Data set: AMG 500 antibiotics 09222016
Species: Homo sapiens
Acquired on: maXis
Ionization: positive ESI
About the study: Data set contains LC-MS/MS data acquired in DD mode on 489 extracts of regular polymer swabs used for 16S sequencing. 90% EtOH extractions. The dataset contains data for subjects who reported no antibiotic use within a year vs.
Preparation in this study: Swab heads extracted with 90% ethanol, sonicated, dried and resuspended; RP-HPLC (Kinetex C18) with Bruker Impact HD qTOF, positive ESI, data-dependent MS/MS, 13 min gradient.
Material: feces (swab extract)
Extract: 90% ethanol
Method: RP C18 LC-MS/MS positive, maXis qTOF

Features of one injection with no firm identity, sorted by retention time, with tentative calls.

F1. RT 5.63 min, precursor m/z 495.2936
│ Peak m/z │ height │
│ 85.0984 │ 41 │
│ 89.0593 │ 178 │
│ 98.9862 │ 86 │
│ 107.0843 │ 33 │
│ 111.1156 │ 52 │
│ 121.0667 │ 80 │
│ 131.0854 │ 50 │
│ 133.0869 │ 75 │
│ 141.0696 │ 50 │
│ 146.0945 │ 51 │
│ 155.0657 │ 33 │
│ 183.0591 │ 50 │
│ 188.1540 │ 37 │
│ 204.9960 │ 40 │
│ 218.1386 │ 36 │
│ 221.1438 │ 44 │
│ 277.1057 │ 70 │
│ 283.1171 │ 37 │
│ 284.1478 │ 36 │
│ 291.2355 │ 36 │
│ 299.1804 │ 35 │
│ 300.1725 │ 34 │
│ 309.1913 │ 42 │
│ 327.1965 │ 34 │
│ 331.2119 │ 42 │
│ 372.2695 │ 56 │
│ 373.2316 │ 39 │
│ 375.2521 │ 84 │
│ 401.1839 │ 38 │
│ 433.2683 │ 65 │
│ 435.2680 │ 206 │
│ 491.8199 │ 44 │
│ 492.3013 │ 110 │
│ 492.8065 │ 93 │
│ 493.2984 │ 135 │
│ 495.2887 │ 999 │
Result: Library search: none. No formula scored well. Low-mass fragments fit 141.0696 C11H9+, 131.0854 C10H11+, 89.0593 C4H9O2+. Often a marker: 89.0593 (polyethylene glycol unit); isomers are possible.

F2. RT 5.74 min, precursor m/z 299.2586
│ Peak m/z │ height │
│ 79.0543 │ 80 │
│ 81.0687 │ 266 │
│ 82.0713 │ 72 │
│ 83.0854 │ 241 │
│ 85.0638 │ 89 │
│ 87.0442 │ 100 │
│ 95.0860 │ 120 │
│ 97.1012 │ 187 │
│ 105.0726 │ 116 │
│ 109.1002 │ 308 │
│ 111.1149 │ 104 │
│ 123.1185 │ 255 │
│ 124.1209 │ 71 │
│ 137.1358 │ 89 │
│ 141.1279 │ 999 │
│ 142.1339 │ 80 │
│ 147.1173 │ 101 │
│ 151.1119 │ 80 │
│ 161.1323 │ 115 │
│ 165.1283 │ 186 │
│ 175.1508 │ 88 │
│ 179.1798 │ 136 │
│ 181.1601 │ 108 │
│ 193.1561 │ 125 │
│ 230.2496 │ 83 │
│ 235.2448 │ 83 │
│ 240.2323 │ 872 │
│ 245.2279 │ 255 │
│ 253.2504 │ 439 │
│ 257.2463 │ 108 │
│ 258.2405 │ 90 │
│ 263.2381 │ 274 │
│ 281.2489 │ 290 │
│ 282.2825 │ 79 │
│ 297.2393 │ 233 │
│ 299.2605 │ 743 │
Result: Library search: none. No formula scored well. Precursor loses 2 H2O to 263.2381. Low-mass fragments fit 141.1279 C9H17O+, 97.1012 C7H13+, 95.0860 C7H11+, 87.0442 C4H7O2+, 83.0854 C6H11+, 79.0543 C6H7+.

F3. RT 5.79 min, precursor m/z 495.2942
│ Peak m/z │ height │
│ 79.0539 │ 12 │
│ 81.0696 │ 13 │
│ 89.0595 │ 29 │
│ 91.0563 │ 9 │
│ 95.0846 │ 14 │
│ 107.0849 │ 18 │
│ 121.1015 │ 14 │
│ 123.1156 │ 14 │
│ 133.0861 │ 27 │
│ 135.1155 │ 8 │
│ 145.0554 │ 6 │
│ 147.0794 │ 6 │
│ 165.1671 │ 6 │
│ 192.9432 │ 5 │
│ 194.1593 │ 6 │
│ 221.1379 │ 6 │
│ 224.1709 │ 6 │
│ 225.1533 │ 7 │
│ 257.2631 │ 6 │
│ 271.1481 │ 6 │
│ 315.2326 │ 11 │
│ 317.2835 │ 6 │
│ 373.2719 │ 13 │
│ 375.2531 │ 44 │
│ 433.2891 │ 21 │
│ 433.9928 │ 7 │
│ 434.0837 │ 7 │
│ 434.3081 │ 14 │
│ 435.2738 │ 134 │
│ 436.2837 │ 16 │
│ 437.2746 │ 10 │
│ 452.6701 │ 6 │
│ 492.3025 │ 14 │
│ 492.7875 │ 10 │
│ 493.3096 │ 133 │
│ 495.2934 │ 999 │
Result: Ion formula probably C25H44NaO8+. (p = 0.59).
Peak assignments: 495.2934: C25H44NaO8+ precursor | 436.2837: C25H40O6+• | 375.2531: C23H35O4+ (loss of C2H9NaO4) | 373.2719: C22H38NaO3+ (loss of C3H6O5) | 317.2835: C22H37O+ (loss of C3H7NaO7) | 271.1481: C21H19+ | 221.1379: C10H21O5+ | 133.0861: C6H13O3+ | 121.1015: C9H13+ | 107.0849: C8H11+ | 95.0846: C7H11+ | 89.0595: C4H9O2+ | 81.0696: C6H9+ | 79.0539: C6H7+

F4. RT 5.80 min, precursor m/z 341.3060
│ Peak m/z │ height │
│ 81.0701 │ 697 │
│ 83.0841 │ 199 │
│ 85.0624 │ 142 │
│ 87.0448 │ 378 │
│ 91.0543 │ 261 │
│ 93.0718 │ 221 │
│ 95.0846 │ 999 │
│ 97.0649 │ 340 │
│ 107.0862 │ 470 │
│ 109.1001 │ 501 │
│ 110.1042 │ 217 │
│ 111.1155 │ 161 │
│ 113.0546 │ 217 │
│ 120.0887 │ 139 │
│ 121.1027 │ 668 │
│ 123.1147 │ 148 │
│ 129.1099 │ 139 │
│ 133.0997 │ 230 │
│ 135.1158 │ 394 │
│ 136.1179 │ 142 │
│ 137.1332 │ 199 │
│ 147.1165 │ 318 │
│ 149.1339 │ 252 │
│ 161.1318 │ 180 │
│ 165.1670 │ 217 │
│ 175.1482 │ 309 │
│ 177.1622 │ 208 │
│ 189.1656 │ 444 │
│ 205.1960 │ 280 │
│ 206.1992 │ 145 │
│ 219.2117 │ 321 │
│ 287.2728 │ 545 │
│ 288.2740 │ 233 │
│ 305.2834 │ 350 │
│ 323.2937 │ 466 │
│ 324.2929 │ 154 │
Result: Composition C21H41O3+; not identified further. This ion alone may not settle the call.

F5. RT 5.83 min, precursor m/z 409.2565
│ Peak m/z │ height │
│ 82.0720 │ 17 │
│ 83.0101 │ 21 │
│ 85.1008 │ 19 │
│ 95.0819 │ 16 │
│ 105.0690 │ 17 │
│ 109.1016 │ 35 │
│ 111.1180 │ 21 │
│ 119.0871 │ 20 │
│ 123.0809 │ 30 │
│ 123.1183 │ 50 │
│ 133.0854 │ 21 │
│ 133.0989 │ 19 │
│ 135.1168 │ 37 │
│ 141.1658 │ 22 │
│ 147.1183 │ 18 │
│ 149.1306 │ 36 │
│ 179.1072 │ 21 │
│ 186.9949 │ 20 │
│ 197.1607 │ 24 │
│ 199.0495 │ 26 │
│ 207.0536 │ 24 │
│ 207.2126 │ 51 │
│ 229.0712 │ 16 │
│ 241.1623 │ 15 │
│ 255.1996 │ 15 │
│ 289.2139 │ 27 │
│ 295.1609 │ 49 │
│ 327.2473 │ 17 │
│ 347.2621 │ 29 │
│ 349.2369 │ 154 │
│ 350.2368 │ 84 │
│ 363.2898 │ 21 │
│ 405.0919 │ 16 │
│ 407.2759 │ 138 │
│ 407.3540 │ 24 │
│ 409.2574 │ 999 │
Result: Likely formula C21H38O6 ([M+Na]+, ion C21H38NaO6+).

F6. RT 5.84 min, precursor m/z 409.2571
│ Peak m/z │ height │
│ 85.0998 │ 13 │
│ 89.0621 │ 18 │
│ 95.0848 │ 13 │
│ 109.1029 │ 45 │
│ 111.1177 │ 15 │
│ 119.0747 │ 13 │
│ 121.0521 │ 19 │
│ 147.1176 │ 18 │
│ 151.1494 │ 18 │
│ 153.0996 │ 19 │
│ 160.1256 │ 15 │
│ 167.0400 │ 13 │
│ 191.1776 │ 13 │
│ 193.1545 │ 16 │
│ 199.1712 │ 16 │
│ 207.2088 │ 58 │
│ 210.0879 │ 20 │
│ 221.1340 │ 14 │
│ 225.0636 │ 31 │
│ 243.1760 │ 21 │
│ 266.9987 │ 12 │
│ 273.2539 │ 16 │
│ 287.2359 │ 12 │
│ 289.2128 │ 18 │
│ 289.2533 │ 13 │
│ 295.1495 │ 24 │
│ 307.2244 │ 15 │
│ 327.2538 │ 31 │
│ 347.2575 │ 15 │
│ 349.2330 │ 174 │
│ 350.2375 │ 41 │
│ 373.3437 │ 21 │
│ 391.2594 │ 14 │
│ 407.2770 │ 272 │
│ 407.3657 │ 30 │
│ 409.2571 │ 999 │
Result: Ion formula probably C21H38NaO6+. This scan alone may not settle the call.

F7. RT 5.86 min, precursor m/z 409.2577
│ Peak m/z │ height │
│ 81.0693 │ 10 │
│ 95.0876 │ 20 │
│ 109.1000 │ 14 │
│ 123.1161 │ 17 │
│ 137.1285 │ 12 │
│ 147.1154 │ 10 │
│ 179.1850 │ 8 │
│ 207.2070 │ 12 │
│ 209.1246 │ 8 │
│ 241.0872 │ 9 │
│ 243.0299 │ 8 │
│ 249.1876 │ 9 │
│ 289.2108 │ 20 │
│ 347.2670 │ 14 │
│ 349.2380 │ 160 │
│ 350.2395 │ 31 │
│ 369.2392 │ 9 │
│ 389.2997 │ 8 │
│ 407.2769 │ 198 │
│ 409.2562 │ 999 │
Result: Ion formula probably C21H38NaO6+. This scan alone may not settle the call.

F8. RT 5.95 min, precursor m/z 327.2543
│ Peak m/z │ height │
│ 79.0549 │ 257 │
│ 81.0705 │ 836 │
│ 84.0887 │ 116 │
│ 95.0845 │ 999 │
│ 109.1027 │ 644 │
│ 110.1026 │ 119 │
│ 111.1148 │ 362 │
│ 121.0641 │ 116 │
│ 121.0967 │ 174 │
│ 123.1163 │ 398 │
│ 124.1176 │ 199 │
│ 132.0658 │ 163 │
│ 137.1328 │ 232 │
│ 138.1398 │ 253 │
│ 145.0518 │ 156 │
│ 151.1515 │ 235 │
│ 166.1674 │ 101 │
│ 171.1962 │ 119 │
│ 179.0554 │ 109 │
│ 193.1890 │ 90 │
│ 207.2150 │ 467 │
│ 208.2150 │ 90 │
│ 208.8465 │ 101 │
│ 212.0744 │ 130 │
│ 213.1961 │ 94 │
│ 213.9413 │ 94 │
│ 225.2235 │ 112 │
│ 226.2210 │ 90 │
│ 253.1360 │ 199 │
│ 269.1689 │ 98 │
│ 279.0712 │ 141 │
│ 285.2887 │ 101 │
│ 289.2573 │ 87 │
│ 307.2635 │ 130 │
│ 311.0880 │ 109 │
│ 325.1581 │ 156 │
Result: Ion formula probably C19H35O4+. Much of the strong signal is not assigned to this ion.

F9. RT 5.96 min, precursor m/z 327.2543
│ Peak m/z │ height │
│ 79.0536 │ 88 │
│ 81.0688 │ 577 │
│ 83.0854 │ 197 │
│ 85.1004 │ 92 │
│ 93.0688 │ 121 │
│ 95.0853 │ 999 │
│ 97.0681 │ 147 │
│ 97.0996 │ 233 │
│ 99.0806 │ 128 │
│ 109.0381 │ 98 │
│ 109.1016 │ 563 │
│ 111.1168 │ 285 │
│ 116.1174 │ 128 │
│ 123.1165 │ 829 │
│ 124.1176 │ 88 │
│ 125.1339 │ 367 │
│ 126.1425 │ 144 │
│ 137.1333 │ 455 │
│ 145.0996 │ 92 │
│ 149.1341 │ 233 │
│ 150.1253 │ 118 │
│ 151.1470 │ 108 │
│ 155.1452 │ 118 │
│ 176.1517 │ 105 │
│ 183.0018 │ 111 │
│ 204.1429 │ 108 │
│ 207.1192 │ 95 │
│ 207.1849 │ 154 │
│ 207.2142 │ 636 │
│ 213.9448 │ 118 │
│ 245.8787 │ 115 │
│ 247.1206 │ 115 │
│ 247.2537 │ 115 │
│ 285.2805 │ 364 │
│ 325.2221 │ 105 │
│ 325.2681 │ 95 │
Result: Composition C19H35O4+; not identified further.

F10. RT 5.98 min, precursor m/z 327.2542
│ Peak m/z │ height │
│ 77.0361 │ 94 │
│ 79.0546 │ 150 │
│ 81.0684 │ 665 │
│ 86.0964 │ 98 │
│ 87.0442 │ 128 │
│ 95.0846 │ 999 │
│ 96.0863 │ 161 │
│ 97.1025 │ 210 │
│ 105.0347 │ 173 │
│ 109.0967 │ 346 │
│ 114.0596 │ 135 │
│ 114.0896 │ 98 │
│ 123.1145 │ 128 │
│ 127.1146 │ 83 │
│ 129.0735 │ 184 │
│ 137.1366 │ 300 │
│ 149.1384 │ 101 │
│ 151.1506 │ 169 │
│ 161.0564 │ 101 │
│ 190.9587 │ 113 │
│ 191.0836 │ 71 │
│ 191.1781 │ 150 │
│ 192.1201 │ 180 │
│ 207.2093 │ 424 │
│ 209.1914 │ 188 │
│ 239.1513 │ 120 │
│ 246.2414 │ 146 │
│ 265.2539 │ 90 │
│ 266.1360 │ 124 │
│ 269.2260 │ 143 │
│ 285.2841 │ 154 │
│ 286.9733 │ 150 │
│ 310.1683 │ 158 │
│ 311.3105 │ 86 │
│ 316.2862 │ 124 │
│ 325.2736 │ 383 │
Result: Ion formula probably C19H35O4+.

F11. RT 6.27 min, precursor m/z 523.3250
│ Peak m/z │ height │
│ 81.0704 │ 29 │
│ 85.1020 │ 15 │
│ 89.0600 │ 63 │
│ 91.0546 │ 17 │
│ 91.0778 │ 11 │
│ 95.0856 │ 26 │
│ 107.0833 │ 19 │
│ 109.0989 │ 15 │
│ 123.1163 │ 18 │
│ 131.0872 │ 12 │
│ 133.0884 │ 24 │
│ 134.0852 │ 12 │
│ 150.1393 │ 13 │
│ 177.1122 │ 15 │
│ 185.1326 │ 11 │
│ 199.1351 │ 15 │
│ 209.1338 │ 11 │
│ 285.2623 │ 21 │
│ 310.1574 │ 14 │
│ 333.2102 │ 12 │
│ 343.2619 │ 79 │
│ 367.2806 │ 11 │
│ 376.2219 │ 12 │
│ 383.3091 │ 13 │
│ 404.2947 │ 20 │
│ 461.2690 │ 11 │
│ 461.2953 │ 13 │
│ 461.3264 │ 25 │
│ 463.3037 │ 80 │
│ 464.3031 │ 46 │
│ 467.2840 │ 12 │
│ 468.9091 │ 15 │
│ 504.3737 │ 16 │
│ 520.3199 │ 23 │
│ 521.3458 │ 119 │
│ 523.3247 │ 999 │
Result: Ion formula probably C27H48NaO8+. (p = 0.59).
Peak assignments: 523.3247: C27H48NaO8+ precursor | 463.3037: C25H44NaO6+ (loss of C2H4O2) | 461.3264: C26H46NaO5+ (loss of CH2O3) | 367.2806: C20H40NaO4+ (loss of C7H8O4) | 343.2619: C21H36NaO2+ (loss of C6H12O6) | 185.1326: C14H17+ | 123.1163: C9H15+ | 95.0856: C7H11+ | 91.0546: C7H7+ | 85.1020: C6H13+ | 81.0704: C6H9+

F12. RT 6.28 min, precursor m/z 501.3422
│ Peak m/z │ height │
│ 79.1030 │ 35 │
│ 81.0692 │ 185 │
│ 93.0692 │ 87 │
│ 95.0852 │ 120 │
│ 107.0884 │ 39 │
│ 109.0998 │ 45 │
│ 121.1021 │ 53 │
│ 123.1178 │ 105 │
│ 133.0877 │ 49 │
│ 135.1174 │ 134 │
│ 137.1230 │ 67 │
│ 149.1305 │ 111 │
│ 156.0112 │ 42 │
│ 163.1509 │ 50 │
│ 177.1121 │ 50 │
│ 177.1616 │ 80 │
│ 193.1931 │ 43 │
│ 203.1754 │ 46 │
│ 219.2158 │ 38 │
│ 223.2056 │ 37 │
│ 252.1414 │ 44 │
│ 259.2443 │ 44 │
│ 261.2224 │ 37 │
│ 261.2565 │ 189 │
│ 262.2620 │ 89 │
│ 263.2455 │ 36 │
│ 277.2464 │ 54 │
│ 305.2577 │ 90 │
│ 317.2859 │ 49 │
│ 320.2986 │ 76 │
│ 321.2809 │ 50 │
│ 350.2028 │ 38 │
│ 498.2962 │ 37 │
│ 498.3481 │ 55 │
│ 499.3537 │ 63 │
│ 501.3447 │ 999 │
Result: Ion formula probably C27H49O8+. This scan alone may not settle the call.

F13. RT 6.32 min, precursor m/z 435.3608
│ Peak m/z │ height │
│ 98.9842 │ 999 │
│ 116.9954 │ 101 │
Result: Likely formula C24H51O4P ([M+H]+, ion C24H52O4P+). Likely class: Organic phosphoric acids and derivatives. (p = 0.77).
Peak assignments: 98.9842: H4O4P+
Structure candidates for C24H51O4P [M+H]+, most likely first: 0.29 didodecyl hydrogen phosphate, CCCCCCCCCCCCOP(=O)(O)OCCCCCCCCCCCC | 0.10 dodecyl dihexyl phosphate, CCCCCCCCCCCCOP(=O)(OCCCCCC)OCCCCCC | 0.05 Tris(2-ethylhexyl)phosphate, CCCCC(CC)COP(=O)(OCC(CC)CCCC)OCC(CC)CCCC | 0.04 bis(2-butyloctyl) hydrogen phosphate, CCCCCCC(CCCC)COP(=O)(O)OCC(CCCC)CCCCCC | 0.03 trioctyl phosphate, CCCCCCCCOP(=O)(OCCCCCCCC)OCCCCCCCC | 0.49 none of these

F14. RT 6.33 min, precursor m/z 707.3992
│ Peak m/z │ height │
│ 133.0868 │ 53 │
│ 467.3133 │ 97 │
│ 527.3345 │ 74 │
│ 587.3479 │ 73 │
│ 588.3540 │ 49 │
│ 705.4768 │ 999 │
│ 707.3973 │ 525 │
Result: Ion formula probably C36H60NaO12+.

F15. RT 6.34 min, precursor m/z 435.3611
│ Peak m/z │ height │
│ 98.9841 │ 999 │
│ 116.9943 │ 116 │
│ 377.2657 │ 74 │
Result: Likely formula C24H51O4P ([M+H]+, ion C24H52O4P+). Likely class: Organic phosphoric acids and derivatives. This scan alone may not settle the call. (p = 0.72).
Peak assignments: 98.9841: H4O4P+
Structure candidates for C24H51O4P [M+H]+, most likely first: 0.21 didodecyl hydrogen phosphate, CCCCCCCCCCCCOP(=O)(O)OCCCCCCCCCCCC | 0.07 dodecyl dihexyl phosphate, CCCCCCCCCCCCOP(=O)(OCCCCCC)OCCCCCC | 0.03 Tris(2-ethylhexyl)phosphate, CCCCC(CC)COP(=O)(OCC(CC)CCCC)OCC(CC)CCCC | 0.03 bis(2-butyloctyl) hydrogen phosphate, CCCCCCC(CCCC)COP(=O)(O)OCC(CCCC)CCCCCC | 0.66 none of these
